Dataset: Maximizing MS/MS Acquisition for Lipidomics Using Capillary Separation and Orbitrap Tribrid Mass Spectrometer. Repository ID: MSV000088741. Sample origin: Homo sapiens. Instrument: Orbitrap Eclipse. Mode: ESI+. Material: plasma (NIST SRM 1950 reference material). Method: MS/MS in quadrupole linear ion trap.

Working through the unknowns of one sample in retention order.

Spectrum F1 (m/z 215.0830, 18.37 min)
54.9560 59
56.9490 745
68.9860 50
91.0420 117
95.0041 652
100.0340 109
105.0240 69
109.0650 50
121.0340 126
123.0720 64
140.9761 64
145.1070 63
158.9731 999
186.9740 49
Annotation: Tentative composition C10H16O3P+. A better scan would help confirm this. Much of the strong signal is not assigned to this ion.

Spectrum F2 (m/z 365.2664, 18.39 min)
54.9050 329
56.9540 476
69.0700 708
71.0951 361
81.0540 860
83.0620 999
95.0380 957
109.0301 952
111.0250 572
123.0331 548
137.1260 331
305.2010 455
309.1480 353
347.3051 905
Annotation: Tentative composition C20H38NaO4+. This ion alone may not settle the call.

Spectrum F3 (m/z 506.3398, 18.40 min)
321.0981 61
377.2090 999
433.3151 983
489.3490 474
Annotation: Tentative composition C29H49NO4P+. This ion alone may not settle the call.

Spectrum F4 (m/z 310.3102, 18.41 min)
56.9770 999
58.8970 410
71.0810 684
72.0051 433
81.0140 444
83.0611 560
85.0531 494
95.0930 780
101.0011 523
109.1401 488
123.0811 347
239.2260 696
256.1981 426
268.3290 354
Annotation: Tentative composition C20H40NO+. This ion alone may not settle the call.

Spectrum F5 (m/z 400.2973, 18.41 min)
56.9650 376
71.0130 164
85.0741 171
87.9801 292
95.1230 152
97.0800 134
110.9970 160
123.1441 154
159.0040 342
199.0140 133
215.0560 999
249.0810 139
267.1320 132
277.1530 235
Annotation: Unassigned.

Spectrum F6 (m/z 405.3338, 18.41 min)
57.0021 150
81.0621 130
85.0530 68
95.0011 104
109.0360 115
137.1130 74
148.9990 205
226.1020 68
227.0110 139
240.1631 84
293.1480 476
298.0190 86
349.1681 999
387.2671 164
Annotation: Tentative composition C24H46NaO3+. This ion alone may not settle the call.

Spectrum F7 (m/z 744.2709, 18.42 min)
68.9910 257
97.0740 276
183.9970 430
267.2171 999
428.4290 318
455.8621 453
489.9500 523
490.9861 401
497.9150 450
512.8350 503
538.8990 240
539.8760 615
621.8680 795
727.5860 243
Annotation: Tentative composition C33H46NO18+. Much of the strong signal is not assigned to this ion.

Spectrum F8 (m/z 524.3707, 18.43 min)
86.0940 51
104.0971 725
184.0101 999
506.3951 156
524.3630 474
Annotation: Tentative composition C26H55NO7P+. Much of the strong signal is not assigned to this ion.

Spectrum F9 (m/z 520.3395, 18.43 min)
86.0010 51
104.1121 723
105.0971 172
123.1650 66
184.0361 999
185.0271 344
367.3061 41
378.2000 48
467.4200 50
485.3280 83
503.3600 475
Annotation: Tentative composition C26H51NO7P+. A better scan would help confirm this. Much of the strong signal is not assigned to this ion.

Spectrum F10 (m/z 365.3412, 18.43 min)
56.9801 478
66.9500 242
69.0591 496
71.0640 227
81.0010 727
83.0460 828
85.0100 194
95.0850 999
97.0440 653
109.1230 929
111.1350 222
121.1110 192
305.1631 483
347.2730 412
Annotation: Tentative composition C24H45O2+.

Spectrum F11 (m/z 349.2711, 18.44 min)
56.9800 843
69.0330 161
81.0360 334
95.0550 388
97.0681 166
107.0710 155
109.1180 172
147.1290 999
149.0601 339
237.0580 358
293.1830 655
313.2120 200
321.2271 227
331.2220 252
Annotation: Unassigned.

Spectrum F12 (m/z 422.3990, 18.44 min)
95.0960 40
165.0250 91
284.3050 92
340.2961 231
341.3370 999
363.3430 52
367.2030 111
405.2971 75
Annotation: Composition C27H52NO2+; not identified further. A better scan would help confirm this. Much of the strong signal is not assigned to this ion.

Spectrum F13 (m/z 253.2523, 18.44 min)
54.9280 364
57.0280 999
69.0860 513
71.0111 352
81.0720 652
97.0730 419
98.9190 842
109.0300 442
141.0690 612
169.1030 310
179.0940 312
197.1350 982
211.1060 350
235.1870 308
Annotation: No confident match or formula.

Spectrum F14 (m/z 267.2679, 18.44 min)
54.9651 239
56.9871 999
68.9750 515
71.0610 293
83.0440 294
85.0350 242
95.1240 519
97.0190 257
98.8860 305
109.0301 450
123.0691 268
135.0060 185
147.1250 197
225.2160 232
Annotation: Not annotated.

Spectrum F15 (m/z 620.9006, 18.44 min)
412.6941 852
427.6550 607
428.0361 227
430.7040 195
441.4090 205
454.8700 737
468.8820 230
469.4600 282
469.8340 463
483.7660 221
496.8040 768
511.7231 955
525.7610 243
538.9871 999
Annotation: Likely inorganic or metal-containing ion. (p = 0.65)

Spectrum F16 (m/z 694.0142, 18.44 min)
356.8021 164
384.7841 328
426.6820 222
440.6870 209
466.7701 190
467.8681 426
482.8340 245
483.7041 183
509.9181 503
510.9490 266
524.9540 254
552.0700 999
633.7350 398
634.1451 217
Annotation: Likely inorganic or metal-containing ion. (p = 0.65)

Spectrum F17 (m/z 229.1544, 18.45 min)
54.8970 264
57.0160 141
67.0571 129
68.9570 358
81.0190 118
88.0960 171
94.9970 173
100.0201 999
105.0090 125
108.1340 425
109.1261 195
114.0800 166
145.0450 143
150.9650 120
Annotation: Tentative composition C11H21N2O3+. A better scan would help confirm this. Much of the strong signal is not assigned to this ion.

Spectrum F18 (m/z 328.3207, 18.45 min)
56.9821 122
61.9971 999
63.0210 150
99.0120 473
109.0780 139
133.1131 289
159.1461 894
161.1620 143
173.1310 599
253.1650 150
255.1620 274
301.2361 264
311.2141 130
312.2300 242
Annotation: Tentative composition C20H42NO2+. Much of the strong signal is not assigned to this ion.

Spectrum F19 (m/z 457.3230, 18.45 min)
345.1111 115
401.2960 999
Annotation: Ranked ion formulas (unconfirmed): C30H46ClO+ 0.20.

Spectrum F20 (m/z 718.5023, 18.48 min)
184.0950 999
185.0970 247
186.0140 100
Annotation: Tentative composition C38H73NO9P+. A better scan would help confirm this.

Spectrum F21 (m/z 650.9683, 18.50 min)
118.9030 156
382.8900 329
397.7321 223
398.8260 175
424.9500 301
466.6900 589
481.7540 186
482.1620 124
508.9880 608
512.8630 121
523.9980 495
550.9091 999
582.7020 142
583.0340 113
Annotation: Likely inorganic or metal-containing ion. (p = 0.65)

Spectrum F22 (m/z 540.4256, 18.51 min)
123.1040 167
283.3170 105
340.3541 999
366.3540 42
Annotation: Composition C31H58NO6+; not identified further. A better scan would help confirm this.

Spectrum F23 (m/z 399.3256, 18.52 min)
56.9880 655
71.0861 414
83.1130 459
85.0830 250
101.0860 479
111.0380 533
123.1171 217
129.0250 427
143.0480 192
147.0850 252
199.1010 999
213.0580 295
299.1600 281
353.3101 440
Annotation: Tentative composition C27H43O2+. Much of the strong signal is not assigned to this ion.

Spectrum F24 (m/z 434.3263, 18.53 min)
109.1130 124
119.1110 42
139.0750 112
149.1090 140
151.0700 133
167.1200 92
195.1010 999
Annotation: Tentative composition C26H44NO4+. (p = 0.68)

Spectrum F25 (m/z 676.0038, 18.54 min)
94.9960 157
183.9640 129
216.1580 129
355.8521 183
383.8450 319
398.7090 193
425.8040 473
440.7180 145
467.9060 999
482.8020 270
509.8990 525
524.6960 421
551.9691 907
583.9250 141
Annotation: Likely inorganic or metal-containing ion. (p = 0.65)

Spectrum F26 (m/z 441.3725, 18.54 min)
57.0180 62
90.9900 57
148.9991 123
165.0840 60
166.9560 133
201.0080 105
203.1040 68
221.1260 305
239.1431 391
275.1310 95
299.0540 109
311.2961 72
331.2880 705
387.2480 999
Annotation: Composition C30H49O2+; not identified further. A better scan would help confirm this. Much of the strong signal is not assigned to this ion.

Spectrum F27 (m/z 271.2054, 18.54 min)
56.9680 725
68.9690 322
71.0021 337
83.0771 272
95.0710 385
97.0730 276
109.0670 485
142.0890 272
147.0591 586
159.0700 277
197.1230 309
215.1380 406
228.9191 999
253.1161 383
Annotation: Not annotated.

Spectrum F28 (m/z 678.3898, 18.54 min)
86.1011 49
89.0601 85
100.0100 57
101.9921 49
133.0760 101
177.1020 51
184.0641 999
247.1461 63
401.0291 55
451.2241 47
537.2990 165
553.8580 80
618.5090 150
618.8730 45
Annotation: Unknown.

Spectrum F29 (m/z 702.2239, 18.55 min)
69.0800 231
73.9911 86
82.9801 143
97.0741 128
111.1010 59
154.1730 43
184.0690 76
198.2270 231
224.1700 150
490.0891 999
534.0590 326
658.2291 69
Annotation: Unknown.
